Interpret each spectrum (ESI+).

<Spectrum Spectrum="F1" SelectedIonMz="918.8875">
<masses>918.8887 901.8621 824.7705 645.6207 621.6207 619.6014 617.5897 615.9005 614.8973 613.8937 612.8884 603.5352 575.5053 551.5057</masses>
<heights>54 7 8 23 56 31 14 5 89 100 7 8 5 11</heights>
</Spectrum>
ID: Best ion formula, uncertain: C59H116NO5+. A better scan would help confirm this. Retention 697 s.

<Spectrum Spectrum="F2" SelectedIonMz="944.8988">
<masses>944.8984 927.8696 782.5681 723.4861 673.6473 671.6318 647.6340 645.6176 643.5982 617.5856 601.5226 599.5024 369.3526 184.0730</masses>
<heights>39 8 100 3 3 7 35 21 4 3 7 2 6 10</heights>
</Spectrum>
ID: Best ion formula, uncertain: C61H118NO5+. Retention 700 s.

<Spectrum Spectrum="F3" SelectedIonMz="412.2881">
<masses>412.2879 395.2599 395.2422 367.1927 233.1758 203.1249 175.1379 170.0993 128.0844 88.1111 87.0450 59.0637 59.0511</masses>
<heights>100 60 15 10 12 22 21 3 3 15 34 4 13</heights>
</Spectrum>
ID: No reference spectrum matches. No formula scored well. Mass differences fit NH3 to 395.2599. By mass alone: 87.0450 C4H7O2+. Retention 700 s.

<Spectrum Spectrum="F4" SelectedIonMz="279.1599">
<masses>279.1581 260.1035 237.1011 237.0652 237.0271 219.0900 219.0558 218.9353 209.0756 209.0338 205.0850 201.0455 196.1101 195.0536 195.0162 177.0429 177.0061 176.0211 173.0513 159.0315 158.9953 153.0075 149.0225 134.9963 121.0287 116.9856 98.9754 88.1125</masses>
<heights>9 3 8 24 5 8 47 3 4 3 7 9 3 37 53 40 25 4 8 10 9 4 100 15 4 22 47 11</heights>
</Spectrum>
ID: C16H23O4+; most likely C16H22O4 as [M+H]+. No structure assigned. Much of the strong signal is not assigned to this ion. Retention 709 s.

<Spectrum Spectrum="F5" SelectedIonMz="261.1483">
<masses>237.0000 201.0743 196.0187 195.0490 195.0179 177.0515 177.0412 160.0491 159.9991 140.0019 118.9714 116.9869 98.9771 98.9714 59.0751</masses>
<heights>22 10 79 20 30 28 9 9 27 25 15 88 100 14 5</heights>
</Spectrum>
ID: Best ion formula, uncertain: C16H21O3+. Another ion of the same compound would help confirm this. Retention 713 s.

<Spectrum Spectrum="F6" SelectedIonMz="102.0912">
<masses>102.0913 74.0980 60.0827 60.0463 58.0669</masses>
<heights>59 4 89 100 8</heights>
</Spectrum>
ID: Best ion formula, uncertain: C5H12NO+. Retention 860 s.

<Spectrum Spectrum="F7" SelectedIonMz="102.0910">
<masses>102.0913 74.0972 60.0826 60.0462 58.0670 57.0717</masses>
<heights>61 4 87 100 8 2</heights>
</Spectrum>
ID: Best ion formula, uncertain: C5H12NO+. Retention 924 s.

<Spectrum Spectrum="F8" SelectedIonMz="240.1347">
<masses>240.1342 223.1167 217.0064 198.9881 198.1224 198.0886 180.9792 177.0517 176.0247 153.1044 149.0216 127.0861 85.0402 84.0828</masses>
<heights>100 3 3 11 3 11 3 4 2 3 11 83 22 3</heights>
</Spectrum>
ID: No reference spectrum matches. Candidate ion formulas, none certain: C11H18N3O3+ (49% of fragment height). Mass differences fit C3H6 to 198.0886. By mass alone: 85.0402 C3H5N2O+. Retention 1038 s.

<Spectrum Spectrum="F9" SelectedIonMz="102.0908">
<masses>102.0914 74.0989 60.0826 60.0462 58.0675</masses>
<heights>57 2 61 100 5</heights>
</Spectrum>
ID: Best ion formula, uncertain: C5H12NO+. Retention 1073 s.

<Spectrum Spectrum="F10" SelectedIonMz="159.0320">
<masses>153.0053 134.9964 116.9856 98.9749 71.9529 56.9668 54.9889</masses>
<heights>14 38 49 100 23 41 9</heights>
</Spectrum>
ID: Reads as inorganic or metal-containing ion. (p = 0.80). Retention 1079 s.

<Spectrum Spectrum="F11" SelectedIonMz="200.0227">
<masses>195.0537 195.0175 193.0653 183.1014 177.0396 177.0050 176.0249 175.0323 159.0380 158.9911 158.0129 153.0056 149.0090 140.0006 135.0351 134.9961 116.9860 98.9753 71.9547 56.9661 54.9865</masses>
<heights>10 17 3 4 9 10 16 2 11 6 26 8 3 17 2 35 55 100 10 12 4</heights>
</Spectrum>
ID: Probably not a sample metabolite as such: calcium adduct ion, CaC6H10NO4+. (p = 0.80). Retention 1081 s.

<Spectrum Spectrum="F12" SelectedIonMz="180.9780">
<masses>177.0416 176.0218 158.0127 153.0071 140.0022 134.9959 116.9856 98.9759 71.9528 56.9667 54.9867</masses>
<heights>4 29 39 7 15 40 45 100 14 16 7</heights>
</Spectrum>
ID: Probably not a sample metabolite as such: calcium adduct ion, CaC4H6O4Na+. (p = 0.73). Retention 1085 s.

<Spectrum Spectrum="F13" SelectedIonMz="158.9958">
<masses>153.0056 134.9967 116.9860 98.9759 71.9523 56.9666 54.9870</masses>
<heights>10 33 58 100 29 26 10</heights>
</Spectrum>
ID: Reads as inorganic or metal-containing ion. (p = 0.80). Retention 1090 s.

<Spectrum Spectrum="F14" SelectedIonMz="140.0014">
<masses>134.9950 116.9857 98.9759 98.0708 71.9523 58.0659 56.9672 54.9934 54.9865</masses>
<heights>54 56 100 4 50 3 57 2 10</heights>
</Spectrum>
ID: Reads as inorganic or metal-containing ion. (p = 0.80). Retention 1093 s.

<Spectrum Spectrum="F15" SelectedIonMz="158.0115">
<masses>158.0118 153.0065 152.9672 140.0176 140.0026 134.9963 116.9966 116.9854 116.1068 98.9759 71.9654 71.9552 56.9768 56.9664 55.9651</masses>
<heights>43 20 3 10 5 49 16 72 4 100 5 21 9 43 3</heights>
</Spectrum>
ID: Probably not a sample metabolite as such: calcium adduct ion, CaC4H8NO3+. (p = 0.91). Retention 1095 s.

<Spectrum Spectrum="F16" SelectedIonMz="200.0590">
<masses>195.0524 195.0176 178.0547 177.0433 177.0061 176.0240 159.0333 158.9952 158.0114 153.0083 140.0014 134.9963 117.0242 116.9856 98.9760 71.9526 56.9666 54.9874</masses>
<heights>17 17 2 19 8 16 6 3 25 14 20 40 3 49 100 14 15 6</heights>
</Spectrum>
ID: Probably not a sample metabolite as such: calcium adduct ion, CaC7H14NO3+. (p = 0.80). Retention 1097 s.

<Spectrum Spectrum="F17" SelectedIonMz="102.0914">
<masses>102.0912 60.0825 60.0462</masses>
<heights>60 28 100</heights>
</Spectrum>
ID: Best ion formula, uncertain: C5H12NO+. Retention 1155 s.

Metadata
Organism: Mus musculus
Preparation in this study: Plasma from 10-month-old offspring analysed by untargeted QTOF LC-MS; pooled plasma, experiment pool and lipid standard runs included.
Sample metadata: time: 10 months; treatment: maternal Western high-fat diet, no BPA; material: plasma
Data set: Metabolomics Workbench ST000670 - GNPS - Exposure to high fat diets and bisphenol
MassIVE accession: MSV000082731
